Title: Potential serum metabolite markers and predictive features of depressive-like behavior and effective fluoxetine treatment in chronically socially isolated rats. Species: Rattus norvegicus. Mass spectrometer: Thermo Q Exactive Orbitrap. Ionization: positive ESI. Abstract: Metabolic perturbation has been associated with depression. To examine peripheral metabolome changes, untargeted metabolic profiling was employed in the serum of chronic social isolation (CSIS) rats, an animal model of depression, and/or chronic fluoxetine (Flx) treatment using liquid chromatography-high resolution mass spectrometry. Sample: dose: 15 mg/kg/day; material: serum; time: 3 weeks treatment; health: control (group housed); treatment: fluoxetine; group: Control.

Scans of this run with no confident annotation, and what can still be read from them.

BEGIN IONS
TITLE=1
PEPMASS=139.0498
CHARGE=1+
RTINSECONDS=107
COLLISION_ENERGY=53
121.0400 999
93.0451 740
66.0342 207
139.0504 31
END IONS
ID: Likely Urocanic acid, O=C(O)C=Cc1cnc[nH]1 or a close isomer (C6H6N2O2, [M+H]+). Likely class: Azoles.
Structure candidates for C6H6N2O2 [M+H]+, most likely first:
Urocanic acid, O=C(O)C=Cc1cnc[nH]1, p=39%
something else, p=61%
Peak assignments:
139.0504 = precursor
121.0400 = C6H5N2O+ loss of H2O
93.0451 = C5H5N2+ loss of CH2O2
66.0342 = C4H4N+ loss of C2H3NO2

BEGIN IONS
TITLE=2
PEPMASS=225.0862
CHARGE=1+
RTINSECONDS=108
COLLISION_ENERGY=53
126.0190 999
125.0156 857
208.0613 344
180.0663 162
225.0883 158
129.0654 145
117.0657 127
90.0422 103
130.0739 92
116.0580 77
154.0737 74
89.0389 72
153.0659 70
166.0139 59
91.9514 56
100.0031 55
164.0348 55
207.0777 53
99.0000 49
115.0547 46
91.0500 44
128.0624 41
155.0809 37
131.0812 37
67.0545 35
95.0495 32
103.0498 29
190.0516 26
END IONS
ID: Composition C12H15ClNO+; not identified further. The selected precursor is its M+1 isotope peak.

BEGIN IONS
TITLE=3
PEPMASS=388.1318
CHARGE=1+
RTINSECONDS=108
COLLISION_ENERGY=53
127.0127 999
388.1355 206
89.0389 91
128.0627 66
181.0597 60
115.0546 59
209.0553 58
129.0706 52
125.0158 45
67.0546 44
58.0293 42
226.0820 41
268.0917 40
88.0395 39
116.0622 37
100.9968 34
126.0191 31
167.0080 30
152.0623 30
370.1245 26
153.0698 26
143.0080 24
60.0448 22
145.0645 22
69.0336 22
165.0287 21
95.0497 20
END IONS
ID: No annotation.

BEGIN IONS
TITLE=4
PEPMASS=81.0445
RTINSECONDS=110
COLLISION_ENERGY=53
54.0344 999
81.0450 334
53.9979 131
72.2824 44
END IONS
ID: Ion C4H5N2+, likely [M+H]+ of C4H4N2; structure open.
Structure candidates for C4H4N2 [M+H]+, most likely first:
Pyrimidine, c1cncnc1, p=29%
Pyridazine, c1ccnnc1, p=7%
Pyrazine, c1cnccn1, p=7%
something else, p=57%
Peak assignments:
81.0450 = precursor
54.0344 = C3H4N+ loss of HCN

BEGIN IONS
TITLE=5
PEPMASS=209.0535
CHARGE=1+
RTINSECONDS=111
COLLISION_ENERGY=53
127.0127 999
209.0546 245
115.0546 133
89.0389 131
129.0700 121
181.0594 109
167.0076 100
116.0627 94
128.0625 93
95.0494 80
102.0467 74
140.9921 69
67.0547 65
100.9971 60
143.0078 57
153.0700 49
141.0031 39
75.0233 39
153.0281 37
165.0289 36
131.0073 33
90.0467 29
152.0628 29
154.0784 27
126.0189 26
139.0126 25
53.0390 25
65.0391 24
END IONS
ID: Composition C12H12ClO+; not identified further. The selected precursor is its M+2 isotope peak.

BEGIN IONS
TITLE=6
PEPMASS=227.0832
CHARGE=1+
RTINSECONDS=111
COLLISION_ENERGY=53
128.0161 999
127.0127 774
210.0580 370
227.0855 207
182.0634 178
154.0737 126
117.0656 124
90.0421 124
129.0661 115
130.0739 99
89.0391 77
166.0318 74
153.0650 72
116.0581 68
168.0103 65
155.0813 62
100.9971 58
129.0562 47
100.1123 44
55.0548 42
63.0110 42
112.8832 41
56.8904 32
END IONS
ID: Probably not a sample metabolite as such: iron adduct ion, FeC9H19N2O+. A better scan would help confirm this.

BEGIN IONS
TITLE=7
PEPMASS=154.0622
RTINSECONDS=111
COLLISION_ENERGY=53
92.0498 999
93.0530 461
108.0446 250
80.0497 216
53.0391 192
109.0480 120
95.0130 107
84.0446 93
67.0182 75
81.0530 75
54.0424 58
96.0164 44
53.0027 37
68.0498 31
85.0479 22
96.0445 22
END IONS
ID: Tentative composition C6H8N3O2+. The spectrum may be mixed.

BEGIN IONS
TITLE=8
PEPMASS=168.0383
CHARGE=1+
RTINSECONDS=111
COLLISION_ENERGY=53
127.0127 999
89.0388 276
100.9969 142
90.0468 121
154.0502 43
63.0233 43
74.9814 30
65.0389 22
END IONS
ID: Composition C9H9ClN+; not identified further. The selected precursor is its M+2 isotope peak.

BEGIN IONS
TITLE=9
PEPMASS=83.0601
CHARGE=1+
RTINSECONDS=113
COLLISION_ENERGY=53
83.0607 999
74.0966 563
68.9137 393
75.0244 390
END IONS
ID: Tentative composition C4H7N2+. Much of the strong signal is not assigned to this ion.

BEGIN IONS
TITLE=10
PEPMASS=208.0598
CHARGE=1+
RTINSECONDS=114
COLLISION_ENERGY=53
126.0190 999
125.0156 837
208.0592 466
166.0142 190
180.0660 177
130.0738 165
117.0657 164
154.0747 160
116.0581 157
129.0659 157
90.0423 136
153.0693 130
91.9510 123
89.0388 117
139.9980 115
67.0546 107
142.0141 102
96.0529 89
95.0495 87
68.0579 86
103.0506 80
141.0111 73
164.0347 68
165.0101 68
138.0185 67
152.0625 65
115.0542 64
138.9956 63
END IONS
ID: Tentative composition C12H12ClO+. The selected precursor is its M+1 isotope peak.

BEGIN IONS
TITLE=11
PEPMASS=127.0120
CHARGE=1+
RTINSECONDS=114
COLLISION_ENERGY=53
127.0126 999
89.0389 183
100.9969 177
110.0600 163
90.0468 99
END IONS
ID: Composition C7H6Cl+; not identified further. The selected precursor is its M+2 isotope peak.

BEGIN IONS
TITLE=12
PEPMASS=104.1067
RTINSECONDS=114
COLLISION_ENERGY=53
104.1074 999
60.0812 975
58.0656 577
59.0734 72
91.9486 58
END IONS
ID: [M]+ of C5H14NO; a weak lead is Choline, C[N+](C)(C)CCO or something close to it. Likely class: Organonitrogen compounds.
Structure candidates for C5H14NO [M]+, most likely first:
Choline, C[N+](C)(C)CCO, p=47%
something else, p=53%
Peak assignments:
104.1074 = precursor
60.0812 = C3H10N+ loss of C2H4O
58.0656 = C3H8N+ loss of C2H6O

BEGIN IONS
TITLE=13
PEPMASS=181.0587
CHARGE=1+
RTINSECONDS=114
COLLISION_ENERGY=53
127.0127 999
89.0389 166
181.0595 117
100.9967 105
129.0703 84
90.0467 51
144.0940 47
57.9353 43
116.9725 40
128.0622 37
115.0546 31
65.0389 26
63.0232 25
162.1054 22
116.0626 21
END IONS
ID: Composition C11H12Cl+; not identified further. The selected precursor is its M+2 isotope peak.

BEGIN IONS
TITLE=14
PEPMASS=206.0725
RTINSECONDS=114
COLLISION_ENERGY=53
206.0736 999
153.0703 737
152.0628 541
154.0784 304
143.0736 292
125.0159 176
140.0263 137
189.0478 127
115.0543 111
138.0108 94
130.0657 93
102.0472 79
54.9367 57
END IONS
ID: Composition C12H13ClN+; not identified further. Likely class: Benzene and substituted derivatives. This ion alone may not settle the call.
Peak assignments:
206.0736 = precursor
189.0478 = C12H10Cl+ loss of NH3
154.0784 = C12H10+•
143.0736 = C10H9N+•
140.0263 = C7H7ClN+ loss of C5H6
138.0108 = C7H5ClN+ loss of C5H8
130.0657 = C9H8N+ loss of C3H5Cl
125.0159 = C7H6Cl+ loss of C5H7N
115.0543 = C9H7+ loss of C3H6ClN
102.0472 = C8H6+•

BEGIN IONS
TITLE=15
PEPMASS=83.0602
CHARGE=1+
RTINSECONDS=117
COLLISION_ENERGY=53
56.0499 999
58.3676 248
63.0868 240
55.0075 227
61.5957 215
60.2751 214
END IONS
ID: Ion C4H7N2+, likely [M+H]+ of C4H6N2; structure open. Much of the strong signal is not assigned to this ion.

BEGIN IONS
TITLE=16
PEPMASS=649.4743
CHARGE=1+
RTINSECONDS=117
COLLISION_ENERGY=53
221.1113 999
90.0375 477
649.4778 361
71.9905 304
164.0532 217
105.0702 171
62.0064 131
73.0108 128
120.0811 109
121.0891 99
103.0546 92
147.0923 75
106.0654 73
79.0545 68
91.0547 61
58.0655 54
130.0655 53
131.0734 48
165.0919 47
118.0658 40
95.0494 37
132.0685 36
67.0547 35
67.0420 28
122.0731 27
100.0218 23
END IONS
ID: No confident match or formula.

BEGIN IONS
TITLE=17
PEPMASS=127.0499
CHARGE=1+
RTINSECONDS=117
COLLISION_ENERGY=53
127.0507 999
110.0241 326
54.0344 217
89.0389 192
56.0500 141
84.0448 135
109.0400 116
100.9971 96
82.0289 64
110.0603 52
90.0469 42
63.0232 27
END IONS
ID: [M+H]+ of C5H6N2O2; best candidate, uncertain: Thymine, Cc1cnc(O)nc1O. The spectrum may be mixed.
Structure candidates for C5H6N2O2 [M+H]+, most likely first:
Thymine, Cc1cnc(O)nc1O, p=57%
something else, p=43%
Peak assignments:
127.0507 = precursor
110.0241 = C5H4NO2+ loss of NH3
109.0400 = C5H5N2O+ loss of H2O
84.0448 = C4H6NO+ loss of HNCO
82.0289 = C4H4NO+ loss of CH3NO
56.0500 = C3H6N+ loss of C2HNO2
54.0344 = C3H4N+ loss of C2H3NO2

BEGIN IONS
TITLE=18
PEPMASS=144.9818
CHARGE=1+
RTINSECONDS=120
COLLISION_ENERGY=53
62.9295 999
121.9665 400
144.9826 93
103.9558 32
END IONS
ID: Likely inorganic or metal-containing ion.

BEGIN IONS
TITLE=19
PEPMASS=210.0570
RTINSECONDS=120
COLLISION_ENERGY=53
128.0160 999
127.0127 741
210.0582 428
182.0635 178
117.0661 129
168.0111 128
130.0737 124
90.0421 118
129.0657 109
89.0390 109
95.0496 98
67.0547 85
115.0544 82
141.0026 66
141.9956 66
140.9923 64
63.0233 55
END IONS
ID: Probably not a sample metabolite as such: iron adduct ion, FeC9H16NO+. A better scan would help confirm this.
